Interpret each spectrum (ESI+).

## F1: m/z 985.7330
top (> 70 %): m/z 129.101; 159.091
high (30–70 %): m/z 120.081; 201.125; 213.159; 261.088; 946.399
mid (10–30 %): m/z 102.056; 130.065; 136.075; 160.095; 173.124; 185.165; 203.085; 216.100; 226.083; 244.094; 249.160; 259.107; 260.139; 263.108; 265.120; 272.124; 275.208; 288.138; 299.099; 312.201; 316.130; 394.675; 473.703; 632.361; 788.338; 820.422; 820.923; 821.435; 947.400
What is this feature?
By mass alone: 130.065 C9H8N+, 120.081 C8H10N+. Often a marker: 130.065 (indole methylene), 120.081 (phenylalanine immonium); isomers are possible. Elutes at 6.1 min.

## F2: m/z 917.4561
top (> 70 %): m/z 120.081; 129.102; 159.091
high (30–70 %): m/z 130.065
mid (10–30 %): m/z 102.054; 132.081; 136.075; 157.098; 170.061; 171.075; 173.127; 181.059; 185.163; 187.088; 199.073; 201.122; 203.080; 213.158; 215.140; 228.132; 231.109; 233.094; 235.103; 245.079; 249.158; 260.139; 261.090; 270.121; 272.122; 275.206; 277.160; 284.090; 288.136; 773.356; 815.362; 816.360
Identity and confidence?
By mass alone: 132.081 C9H10N+, 130.065 C9H8N+, 120.081 C8H10N+, 102.054 C4H8NO2+. Often a marker: 130.065 (indole methylene), 120.081 (phenylalanine immonium); isomers are possible. Elutes at 6.0 min.

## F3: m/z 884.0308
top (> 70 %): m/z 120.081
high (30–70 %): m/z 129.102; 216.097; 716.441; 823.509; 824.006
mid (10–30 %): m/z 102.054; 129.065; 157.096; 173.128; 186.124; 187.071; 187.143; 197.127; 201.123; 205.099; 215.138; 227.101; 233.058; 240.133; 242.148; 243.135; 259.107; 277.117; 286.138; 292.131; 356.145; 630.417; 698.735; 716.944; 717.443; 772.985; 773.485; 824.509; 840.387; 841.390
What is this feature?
Precursor loses C2H4O2 to 824.006. By mass alone: 120.081 C8H10N+, 102.054 C4H8NO2+. Often a marker: 120.081 (phenylalanine immonium); isomers are possible. Elutes at 6.6 min.

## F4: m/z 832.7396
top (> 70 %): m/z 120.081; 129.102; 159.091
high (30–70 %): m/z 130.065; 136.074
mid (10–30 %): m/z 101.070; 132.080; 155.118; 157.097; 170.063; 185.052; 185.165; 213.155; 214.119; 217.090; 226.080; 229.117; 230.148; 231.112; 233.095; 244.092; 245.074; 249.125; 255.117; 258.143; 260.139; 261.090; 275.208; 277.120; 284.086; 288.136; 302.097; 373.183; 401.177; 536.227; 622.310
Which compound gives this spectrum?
By mass alone: 132.080 C9H10N+, 130.065 C9H8N+, 120.081 C8H10N+, 101.070 C4H9N2O+. Often a marker: 130.065 (indole methylene), 120.081 (phenylalanine immonium); isomers are possible. Elutes at 6.0 min.

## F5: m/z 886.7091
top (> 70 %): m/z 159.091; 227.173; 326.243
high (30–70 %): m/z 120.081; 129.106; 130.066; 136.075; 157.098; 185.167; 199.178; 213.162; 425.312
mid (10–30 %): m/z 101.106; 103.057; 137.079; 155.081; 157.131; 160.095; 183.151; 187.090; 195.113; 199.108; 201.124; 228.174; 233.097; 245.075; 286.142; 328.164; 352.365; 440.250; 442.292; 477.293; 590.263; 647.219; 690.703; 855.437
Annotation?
By mass alone: 130.066 C9H8N+, 120.081 C8H10N+, 101.106 C5H13N2+. Often a marker: 130.066 (indole methylene), 120.081 (phenylalanine immonium); isomers are possible. Elutes at 6.1 min.

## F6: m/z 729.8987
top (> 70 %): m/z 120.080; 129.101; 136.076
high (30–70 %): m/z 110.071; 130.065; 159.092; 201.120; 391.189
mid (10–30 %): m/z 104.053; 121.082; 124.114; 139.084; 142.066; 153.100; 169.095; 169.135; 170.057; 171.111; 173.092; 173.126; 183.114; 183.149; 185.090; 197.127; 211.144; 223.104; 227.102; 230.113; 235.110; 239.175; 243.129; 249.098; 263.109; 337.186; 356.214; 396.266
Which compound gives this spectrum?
By mass alone: 136.076 C8H10NO+, 130.065 C9H8N+, 120.080 C8H10N+. Often a marker: 136.076 (tyrosine immonium), 130.065 (indole methylene), 120.080 (phenylalanine immonium); isomers are possible. Elutes at 6.5 min.

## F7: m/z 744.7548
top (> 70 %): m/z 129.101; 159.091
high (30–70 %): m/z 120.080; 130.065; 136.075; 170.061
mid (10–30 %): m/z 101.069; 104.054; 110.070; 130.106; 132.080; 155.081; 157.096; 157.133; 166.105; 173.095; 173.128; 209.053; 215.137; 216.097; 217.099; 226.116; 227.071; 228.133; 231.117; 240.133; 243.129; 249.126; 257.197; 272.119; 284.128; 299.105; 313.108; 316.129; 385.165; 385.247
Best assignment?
By mass alone: 130.065 C9H8N+, 120.080 C8H10N+. Often a marker: 130.065 (indole methylene), 120.080 (phenylalanine immonium); isomers are possible. Elutes at 6.2 min.

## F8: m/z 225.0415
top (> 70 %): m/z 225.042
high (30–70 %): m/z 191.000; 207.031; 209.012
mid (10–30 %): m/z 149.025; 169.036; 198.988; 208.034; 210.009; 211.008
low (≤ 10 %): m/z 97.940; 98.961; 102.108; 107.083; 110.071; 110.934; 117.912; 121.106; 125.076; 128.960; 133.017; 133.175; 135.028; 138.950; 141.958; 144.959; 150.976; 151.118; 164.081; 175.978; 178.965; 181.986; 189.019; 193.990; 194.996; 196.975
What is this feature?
Precursor loses H2O to 207.031, 2 H2O to 189.019. Elutes at 6.4 min.

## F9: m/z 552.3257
top (> 70 %): m/z 184.073 [C5H15NO4P+]
mid (10–30 %): m/z 104.106 [C5H14NO+]; 534.317 [C26H49NO8P+ (loss of H2O)]; 552.325 [precursor]
low (≤ 10 %): m/z 46.907; 49.910; 58.923; 105.111; 114.103; 124.999 [C2H6O4P+]; 127.105; 129.057; 145.104; 152.055 [C4H10NO5+]; 184.886; 185.077; 241.155 [C10H26O4P+]; 244.053; 245.144; 251.124; 258.104; 259.125; 259.202; 297.194; 313.839; 325.205; 328.237; 349.086; 390.964; 405.014; 409.032; 414.878; 464.873; 500.213; 509.378; 517.301
Identity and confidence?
Tentative composition C26H51NO9P+. Confidence 0.80. Elutes at 6.3 min.

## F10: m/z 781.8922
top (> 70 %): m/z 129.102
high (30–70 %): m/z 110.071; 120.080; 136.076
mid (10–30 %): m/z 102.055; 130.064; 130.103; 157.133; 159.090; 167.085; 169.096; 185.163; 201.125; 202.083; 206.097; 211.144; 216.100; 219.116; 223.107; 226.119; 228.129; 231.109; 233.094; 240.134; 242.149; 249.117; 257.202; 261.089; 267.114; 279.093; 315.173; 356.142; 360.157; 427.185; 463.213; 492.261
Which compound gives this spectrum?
By mass alone: 120.080 C8H10N+, 102.055 C4H8NO2+. Often a marker: 120.080 (phenylalanine immonium); isomers are possible. Elutes at 6.6 min.

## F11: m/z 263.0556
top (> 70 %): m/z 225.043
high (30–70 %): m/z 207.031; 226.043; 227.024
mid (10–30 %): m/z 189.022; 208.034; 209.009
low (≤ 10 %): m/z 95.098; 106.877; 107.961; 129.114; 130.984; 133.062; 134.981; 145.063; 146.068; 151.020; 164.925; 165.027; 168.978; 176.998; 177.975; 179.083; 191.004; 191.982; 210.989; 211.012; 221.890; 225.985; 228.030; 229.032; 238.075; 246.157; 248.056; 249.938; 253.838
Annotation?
Reads as siloxane background ion. A better scan would help confirm this. Confidence 0.93. Elutes at 6.5 min.

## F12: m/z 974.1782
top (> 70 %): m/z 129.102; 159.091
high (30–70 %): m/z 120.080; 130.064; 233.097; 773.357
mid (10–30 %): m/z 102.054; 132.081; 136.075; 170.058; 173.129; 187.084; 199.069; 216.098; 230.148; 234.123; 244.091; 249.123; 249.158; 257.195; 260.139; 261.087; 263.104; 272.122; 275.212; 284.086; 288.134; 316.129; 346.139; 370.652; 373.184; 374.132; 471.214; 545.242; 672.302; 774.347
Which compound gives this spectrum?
By mass alone: 132.081 C9H10N+, 120.080 C8H10N+, 102.054 C4H8NO2+. Often a marker: 120.080 (phenylalanine immonium); isomers are possible. Elutes at 6.0 min.

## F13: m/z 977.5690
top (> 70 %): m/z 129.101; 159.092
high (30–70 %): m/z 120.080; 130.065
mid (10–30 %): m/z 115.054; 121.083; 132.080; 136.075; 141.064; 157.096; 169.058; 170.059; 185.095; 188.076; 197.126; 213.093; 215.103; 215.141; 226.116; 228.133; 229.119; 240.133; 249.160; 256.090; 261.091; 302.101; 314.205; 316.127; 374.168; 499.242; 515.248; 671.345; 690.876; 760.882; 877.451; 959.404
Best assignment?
By mass alone: 132.080 C9H10N+, 130.065 C9H8N+, 115.054 C9H7+. Often a marker: 130.065 (indole methylene); isomers are possible. Elutes at 6.1 min.

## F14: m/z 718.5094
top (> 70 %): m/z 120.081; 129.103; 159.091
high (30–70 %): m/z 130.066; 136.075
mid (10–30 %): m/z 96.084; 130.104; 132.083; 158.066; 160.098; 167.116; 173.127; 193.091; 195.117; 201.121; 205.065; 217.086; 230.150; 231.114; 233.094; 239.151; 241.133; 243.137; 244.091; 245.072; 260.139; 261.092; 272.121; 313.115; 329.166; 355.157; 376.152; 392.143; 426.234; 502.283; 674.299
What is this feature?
By mass alone: 120.081 C8H10N+. Often a marker: 120.081 (phenylalanine immonium); isomers are possible. Elutes at 6.1 min.

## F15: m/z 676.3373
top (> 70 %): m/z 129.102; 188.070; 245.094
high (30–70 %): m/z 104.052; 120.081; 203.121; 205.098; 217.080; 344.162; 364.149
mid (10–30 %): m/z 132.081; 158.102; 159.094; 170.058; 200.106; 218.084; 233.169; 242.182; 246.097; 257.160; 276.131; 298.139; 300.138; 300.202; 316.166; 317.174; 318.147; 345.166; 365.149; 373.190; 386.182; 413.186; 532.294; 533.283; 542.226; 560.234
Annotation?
By mass alone: 132.081 C9H10N+, 120.081 C8H10N+. Often a marker: 120.081 (phenylalanine immonium); isomers are possible. Elutes at 6.4 min.

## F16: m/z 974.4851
top (> 70 %): m/z 120.081 [C8H10N+]; 129.102
high (30–70 %): m/z 136.075 [C8H10NO+]; 159.088 [C5H11N4O2+]; 201.089; 267.114
mid (10–30 %): m/z 110.072 [C5H8N3+]; 130.064 [C9H8N+]; 132.077 [C4H10N3O2+]; 138.055 [C7H8NO2+]; 172.113; 173.129 [C8H17N2O2+]; 183.149 [C10H19N2O+]; 185.090; 185.160; 187.105; 199.106; 200.103 [C8H14N3O3+]; 205.096 [C11H13N2O2+]; 211.105; 213.090 [C14H13O2+]; 215.141; 226.121 [C15H16NO+]; 235.106; 299.132; 316.152; 334.149; 356.229; 373.181; 494.270; 500.258; 520.259; 646.363; 719.319; 759.886; 784.470
What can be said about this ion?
Tentative composition C51H64N11O9+. Confidence 0.52. Elutes at 6.6 min.

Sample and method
Organism or sample type: Homo sapiens
Mass spectrometer: maXis
Study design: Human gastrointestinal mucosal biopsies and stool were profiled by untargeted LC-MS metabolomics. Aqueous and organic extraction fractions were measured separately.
Method: aqueous extract, maXis
Material: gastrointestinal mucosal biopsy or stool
Project: Human dataset
